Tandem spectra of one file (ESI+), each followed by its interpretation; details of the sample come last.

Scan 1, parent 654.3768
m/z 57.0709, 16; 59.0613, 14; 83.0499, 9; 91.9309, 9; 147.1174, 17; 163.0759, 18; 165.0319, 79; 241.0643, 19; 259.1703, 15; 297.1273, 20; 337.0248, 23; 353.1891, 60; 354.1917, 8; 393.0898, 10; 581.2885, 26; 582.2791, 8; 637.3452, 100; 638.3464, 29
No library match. Formula: undetermined. Low-mass fragments fit 147.1174 C11H15+, 59.0613 C2H7N2+, 57.0709 C4H9+. Retention 5.1 min.

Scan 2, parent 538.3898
m/z 57.0707, 5 C4H9+; 59.0614, 11; 60.0819, 8 C3H10N+; 71.0737, 2; 71.0863, 4 C5H11+; 73.0292, 6 C3H5O2+; 85.1021, 2; 86.0974, 37 C5H12N+; 88.1128, 4 C5H14N+; 89.0605, 6; 91.9309, 7; 104.1079, 38 C5H14NO+; 139.0161, 29 C3H8O4P+; 184.0749, 6; 198.0899, 100 C6H17NO4P+; 199.0933, 5; 341.3063, 9 C21H41O3+; 538.3881, 65 precursor
Ion C27H57NO7P+, likely [M+H]+ of C27H56NO7P; structure open. Class: Glycerophospholipids. Retention 5.1 min.
Ranked candidates: CCCCCCCCCCCCCCCCOCC(COP(=O)(OC)OCC[N+](C)(C)C)OC(C)=O as [M]+: 0.12; CCCCCCCCCCCCCCCCCC(=O)OCC(O)COP(=O)([O-])OCCC[N+](C)(C)C as [M+H]+: 0.05; CCCCCCCCCCCCCCCCCC(=O)OCC(COP(=O)(O)OCC[N+](C)(C)C)OC as [M+H]+: 0.03; none of these: 0.80

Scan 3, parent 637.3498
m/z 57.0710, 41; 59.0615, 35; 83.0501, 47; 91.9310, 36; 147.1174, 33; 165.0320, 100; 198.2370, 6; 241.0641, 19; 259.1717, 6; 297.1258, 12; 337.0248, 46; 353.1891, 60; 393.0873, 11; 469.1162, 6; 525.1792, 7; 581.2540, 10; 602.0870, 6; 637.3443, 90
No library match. Formula: undetermined. Low-mass fragments fit 147.1174 C11H15+, 59.0615 C2H7N2+, 57.0710 C4H9+. Retention 5.1 min.

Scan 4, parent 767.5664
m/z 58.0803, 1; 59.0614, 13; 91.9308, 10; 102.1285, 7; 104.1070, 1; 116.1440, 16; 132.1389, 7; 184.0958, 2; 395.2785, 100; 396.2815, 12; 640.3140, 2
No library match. Formula: undetermined. Low-mass fragments fit 132.1389 C7H18NO+, 116.1440 C7H18N+, 102.1285 C6H16N+, 59.0614 C2H7N2+. Retention 5.1 min.

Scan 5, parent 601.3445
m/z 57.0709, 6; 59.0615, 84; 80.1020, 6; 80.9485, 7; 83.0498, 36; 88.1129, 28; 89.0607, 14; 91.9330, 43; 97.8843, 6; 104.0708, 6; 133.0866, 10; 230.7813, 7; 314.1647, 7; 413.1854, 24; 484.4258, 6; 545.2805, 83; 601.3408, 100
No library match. Formula: undetermined. Low-mass fragments fit 104.0708 C4H10NO2+, 89.0607 C4H9O2+, 88.1129 C5H14N+, 59.0615 C2H7N2+, 57.0709 C4H9+. Often a marker: 89.0607 (polyethylene glycol unit); isomers are possible. Retention 5.1 min.

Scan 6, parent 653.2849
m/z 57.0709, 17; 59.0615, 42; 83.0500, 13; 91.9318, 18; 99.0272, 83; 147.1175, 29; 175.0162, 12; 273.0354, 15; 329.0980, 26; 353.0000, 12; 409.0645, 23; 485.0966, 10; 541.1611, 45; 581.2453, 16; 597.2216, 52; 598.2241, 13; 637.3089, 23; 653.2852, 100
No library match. Formula: undetermined. Low-mass fragments fit 147.1175 C11H15+, 59.0615 C2H7N2+, 57.0709 C4H9+. Retention 5.2 min.

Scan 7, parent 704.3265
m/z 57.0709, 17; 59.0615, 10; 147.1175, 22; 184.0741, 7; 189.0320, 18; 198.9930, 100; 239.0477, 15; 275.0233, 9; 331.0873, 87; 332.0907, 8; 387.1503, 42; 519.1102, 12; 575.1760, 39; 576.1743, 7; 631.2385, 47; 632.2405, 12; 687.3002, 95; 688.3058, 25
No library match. Formula: undetermined. Precursor loses NH3 to 687.3002. Low-mass fragments fit 147.1175 C11H15+, 59.0615 C2H7N2+, 57.0709 C4H9+. Retention 5.2 min.

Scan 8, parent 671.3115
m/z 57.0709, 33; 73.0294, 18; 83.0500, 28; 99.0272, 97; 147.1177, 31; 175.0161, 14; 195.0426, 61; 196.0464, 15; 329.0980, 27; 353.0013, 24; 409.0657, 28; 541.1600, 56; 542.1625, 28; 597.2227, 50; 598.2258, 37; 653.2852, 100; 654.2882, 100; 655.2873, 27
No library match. Tentative formulas, best first: C34H47N4O8S+ 0.33. Precursor loses NH3 to 654.2882. Low-mass fragments fit 147.1177 C11H15+, 73.0294 C3H5O2+, 57.0709 C4H9+. Retention 5.2 min.

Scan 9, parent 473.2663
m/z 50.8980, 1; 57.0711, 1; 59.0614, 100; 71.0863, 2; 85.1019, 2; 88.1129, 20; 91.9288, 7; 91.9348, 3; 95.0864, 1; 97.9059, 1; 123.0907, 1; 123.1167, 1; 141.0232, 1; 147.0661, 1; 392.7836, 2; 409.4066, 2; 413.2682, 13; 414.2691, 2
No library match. Tentative formulas, best first: C26H37N2O6+ 0.21. Low-mass fragments fit 88.1129 C5H14N+, 59.0614 C2H7N2+. Retention 5.2 min.

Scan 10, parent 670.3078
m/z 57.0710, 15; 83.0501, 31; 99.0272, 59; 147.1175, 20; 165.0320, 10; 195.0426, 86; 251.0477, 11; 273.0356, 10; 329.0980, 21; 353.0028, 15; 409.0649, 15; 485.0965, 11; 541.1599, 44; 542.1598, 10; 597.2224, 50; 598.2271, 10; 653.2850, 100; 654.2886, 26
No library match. Formula: undetermined. Precursor loses NH3 to 653.2850. Low-mass fragments fit 147.1175 C11H15+, 57.0710 C4H9+. Retention 5.2 min.

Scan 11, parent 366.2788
m/z 67.0552, 18 C5H7+; 69.0709, 63 C5H9+; 81.0709, 39 C6H9+; 83.0865, 62 C6H11+; 88.1130, 33; 95.0864, 42 C7H11+; 97.1021, 62 C7H13+; 109.1020, 28 C8H13+; 111.1176, 34 C8H15+; 119.0863, 17 C9H11+; 121.1018, 19 C9H13+; 125.1332, 16 C9H17+; 133.1018, 23 C10H13+; 147.1176, 22 C11H15+; 161.1329, 18 C12H17+; 245.2272, 60; 263.2379, 100; 281.2488, 43
The ion is C19H41ClNO3+. This ion alone may not settle the call. Retention 5.2 min.

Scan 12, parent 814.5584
m/z 59.0613, 5; 67.0553, 3; 71.0738, 5; 81.0708, 2; 86.0973, 44 C5H12N+; 95.0864, 2; 146.9823, 24 C2H5NaO4P+; 184.0735, 9; 441.2006, 10; 442.2063, 2; 487.1672, 6; 488.1695, 2; 499.2444, 2; 631.4926, 100; 632.4933, 27; 755.4860, 25 C39H73NaO10P+ loss of C3H9N; 756.4893, 7; 814.5574, 67 precursor
Likely the lipid PC 34:1;O2 (C42H82NO10P, [M+Na]+). Retention 5.2 min.

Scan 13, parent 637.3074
m/z 57.0709, 11 C4H9+; 83.0500, 21 C5H7O+; 147.1174, 13 C11H15+; 151.0159, 4 C4H8O4P+; 181.0269, 2 C5H10O5P+; 213.0680, 3 C10H14O3P+; 215.1439, 2 C15H19O+; 227.0482, 3 C10H12O4P+; 239.0483, 4 C11H12O4P+; 271.2070, 3 C19H27O+; 337.0244, 4; 393.0874, 4 C15H23O8P2+; 449.1506, 27 C19H31O8P2+; 450.1532, 3; 525.1819, 3 C25H35O8P2+; 581.2446, 21 C29H43O8P2+ loss of C4H8; 582.2504, 4; 637.3077, 100 precursor
Best ion formula, uncertain: C33H51O8P2+. Retention 5.2 min.

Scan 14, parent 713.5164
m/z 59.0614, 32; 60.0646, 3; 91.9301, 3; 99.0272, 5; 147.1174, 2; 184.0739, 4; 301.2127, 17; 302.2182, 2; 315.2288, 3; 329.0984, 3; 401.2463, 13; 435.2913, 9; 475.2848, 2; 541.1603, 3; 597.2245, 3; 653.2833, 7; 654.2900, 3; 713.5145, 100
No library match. Formula: undetermined. Low-mass fragments fit 147.1174 C11H15+, 59.0614 C2H7N2+. Retention 5.2 min.

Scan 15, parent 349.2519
m/z 55.0552, 30 C4H7+; 57.0709, 47 C4H9+; 67.0552, 36 C5H7+; 69.0709, 100 C5H9+; 71.0865, 46 C5H11+; 81.0708, 66 C6H9+; 83.0865, 99 C6H11+; 85.1020, 28 C6H13+; 93.0707, 27 C7H9+; 95.0864, 86 C7H11+; 97.1020, 81 C7H13+; 107.0864, 26 C8H11+; 109.1020, 58 C8H13+; 111.1176, 34 C8H15+; 133.1019, 34 C10H13+; 245.2273, 47 C18H29+; 263.2375, 51 C18H31O+ loss of CH7ClO2; 313.2744, 54 C19H37O3+ loss of HCl
Ion C19H38ClO3+, likely [M+H]+ of C19H37ClO3; structure open. This ion alone may not settle the call. Retention 5.2 min.

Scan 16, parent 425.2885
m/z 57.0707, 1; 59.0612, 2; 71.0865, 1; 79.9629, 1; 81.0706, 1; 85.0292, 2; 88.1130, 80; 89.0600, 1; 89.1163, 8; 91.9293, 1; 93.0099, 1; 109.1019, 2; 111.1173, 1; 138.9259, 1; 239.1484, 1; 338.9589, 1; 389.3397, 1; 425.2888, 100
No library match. Formula: undetermined. Low-mass fragments fit 88.1130 C5H14N+. Retention 5.2 min.

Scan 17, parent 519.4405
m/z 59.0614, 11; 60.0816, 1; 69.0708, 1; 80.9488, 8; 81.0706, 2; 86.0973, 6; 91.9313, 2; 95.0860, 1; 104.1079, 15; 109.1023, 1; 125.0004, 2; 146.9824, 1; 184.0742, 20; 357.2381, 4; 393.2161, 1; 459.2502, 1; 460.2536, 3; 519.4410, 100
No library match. Formula: undetermined. Low-mass fragments fit 109.1023 C8H13+, 104.1079 C5H14NO+, 86.0973 C5H12N+, 81.0706 C6H9+, 69.0708 C5H9+, 59.0614 C2H7N2+. Often a marker: 104.1079 (choline); isomers are possible. Retention 5.2 min.

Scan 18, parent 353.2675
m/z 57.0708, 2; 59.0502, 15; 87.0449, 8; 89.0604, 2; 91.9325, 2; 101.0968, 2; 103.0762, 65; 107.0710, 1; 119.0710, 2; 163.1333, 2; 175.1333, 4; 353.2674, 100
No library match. Tentative formulas, best first: C21H37O4+ 0.54. The first would be C21H36O4 as [M+H]+. Assuming C21H37O4+: peaks explained: 175.1333 C9H19O3+, 103.0762 C5H11O2+, 87.0449 C4H7O2+, 59.0502 C3H7O+. Retention 5.2 min.

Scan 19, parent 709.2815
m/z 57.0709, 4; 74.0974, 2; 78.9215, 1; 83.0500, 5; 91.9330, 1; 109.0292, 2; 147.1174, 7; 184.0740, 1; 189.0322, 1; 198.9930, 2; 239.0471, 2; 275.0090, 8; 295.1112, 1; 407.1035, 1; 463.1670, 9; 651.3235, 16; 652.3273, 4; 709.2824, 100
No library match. Formula: undetermined. Low-mass fragments fit 147.1174 C11H15+, 74.0974 C4H12N+, 57.0709 C4H9+. Retention 5.2 min.

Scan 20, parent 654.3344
m/z 57.0709, 15 C4H9+; 83.0501, 18 C5H7O+; 91.0551, 3; 99.0272, 3; 147.1174, 22 C11H15+; 239.0480, 3; 251.0470, 2; 260.9930, 4 C5H11O8P2+; 337.0246, 28; 338.0271, 2; 393.0876, 16 C15H23O8P2+; 449.1511, 6 C19H31O8P2+; 469.1198, 3; 525.1830, 6 C25H35O8P2+; 581.2450, 10 C29H43O8P2+ loss of C4H11N; 582.2460, 2; 637.3077, 100 C33H51O8P2+ loss of NH3; 638.3114, 23
Tentatively CC(C)(C)c1ccc(OP2(=O)OCC3(CO2)COP(=O)(Oc2ccc(C(C)(C)C)cc2C(C)(C)C)OC3)c(C(C)(C)C)c1 (C33H50O8P2, [M+NH4]+). Retention 5.3 min.
Ranked candidates for C33H50O8P2 [M+NH4]+: CC(C)(C)c1ccc(OP2(=O)OCC3(CO2)COP(=O)(Oc2ccc(C(C)(C)C)cc2C(C)(C)C)OC3)c(C(C)(C)C)c1: 0.62; none of these: 0.38

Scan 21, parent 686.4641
m/z 83.0501, 27 C5H7O+; 101.0413, 24; 107.0499, 38 C7H7O+; 149.0603, 20 C9H9O2+; 157.0672, 21; 163.1122, 20 C11H15O+; 195.0424, 16; 198.9931, 20; 219.1752, 32 C15H23O+; 279.1236, 100 C15H19O5+; 331.0872, 19; 335.1865, 15 C19H27O5+; 413.3087, 32 C27H41O3+; 445.1874, 54 C24H29O8+; 501.2500, 20 C28H37O8+; 651.5390, 14; 669.3341, 47; 670.3392, 15
Ion C40H64NO8+, likely [M+NH4]+ of C40H60O8; structure open. Class: Benzene and substituted derivatives. Retention 5.3 min.
Ranked candidates for C40H60O8 [M+NH4]+: CC(C)(C)c1cc(CCC(=O)OCC2(COC(=O)CCc3cc(C(C)(C)C)c(O)c(C(C)(C)C)c3)COCOC2)cc(C(C)(C)C)c1O (in silico): 0.17; CC(COC=O)(COC(=O)CCc1cc(C(C)(C)C)c(O)c(C(C)(C)C)c1)COC(=O)CCc1cc(C(C)(C)C)c(O)c(C(C)(C)C)c1: 0.05; none of these: 0.78

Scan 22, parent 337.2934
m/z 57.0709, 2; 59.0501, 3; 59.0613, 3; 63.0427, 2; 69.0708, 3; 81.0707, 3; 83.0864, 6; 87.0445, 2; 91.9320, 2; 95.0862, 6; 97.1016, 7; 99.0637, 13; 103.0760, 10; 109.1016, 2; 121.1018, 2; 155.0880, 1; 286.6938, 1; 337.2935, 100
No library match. Formula: undetermined. Low-mass fragments fit 121.1018 C9H13+, 109.1016 C8H13+, 97.1016 C7H13+, 95.0862 C7H11+, 87.0445 C4H7O2+, 83.0864 C6H11+, 81.0707 C6H9+, 69.0708 C5H9+, 59.0613 C2H7N2+, 59.0501 C3H7O+, 57.0709 C4H9+. Retention 5.3 min.

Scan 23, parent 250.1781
m/z 59.0501, 1; 72.0816, 2; 81.0706, 2; 83.0502, 1; 86.0973, 17 C5H12N+; 87.1006, 2; 91.9332, 5; 95.0865, 2; 118.0866, 2; 118.1234, 42 C6H16NO+; 119.1268, 2; 132.1390, 94 C7H18NO+; 132.9056, 8; 133.1424, 13; 134.0337, 1; 149.0239, 24; 150.0272, 1; 250.1786, 100 precursor
Tentatively 13-aminotridec-8-enoic acid, NCCCCC=CCCCCCCC(=O)O or a related isomer (C13H25NO2, [M+Na]+). This ion alone may not settle the call. Retention 5.3 min.

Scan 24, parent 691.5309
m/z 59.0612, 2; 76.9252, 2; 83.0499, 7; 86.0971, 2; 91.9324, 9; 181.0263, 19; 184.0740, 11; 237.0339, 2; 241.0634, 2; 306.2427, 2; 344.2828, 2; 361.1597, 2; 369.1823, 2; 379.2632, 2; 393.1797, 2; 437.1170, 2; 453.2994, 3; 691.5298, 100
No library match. Formula: undetermined. Low-mass fragments fit 86.0971 C5H12N+, 59.0612 C2H7N2+. Retention 5.3 min.

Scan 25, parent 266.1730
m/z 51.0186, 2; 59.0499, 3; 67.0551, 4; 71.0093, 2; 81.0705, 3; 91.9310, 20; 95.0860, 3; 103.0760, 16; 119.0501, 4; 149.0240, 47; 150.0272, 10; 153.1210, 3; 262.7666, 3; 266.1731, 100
The ion is C13H25NNaO3+. This ion alone may not settle the call. Retention 5.3 min.

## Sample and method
Species: Homo sapiens
Acquired on: Q-Exactive
Preparation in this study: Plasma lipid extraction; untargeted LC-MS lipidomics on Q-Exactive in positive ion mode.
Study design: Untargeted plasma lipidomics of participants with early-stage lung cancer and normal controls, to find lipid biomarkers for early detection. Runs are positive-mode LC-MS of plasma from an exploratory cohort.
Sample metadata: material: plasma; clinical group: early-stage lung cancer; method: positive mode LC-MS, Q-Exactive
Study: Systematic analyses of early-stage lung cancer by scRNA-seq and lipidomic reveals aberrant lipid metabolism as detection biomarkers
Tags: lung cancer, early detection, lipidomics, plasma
